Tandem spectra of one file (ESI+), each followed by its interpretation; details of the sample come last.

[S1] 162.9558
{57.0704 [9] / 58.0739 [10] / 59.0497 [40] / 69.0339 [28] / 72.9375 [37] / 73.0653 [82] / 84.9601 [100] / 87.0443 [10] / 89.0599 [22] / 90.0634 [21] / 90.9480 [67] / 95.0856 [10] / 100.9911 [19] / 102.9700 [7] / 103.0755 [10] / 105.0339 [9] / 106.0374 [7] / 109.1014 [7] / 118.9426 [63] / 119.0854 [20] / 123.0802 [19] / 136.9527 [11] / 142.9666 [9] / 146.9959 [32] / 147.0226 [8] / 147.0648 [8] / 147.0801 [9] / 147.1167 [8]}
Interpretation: No confident match or formula. Retention 157 s.

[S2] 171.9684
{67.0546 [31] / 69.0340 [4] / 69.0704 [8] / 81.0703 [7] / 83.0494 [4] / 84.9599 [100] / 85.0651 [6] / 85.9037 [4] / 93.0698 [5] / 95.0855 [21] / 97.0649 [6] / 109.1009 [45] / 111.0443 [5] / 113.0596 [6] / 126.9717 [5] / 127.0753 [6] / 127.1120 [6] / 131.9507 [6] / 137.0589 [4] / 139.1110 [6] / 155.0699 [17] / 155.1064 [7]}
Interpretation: Unknown. Retention 114 s.

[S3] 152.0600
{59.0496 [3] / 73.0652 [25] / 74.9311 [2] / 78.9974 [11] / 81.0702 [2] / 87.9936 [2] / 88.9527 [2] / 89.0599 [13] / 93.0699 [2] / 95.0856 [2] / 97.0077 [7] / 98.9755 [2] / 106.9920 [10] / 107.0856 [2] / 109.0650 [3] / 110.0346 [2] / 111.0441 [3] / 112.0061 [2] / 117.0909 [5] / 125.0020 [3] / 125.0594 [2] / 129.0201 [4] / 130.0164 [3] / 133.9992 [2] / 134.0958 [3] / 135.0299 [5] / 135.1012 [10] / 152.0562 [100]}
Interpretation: Small ions: 117.0909 C6H13O2+, 111.0441 C6H7O2+, 89.0599 C4H9O2+, 73.0652 C4H9O+, 59.0496 C3H7O+. Retention 82 s.

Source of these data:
Listed for the study as a whole: Bacteria, Fungi
MS platform: Q Exactive Plus
Preparation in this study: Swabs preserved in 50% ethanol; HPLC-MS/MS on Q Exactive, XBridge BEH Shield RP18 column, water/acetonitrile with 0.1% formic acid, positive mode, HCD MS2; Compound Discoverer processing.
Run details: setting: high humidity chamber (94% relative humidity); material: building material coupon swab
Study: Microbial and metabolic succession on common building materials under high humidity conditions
Tags: metabolomics, built environment
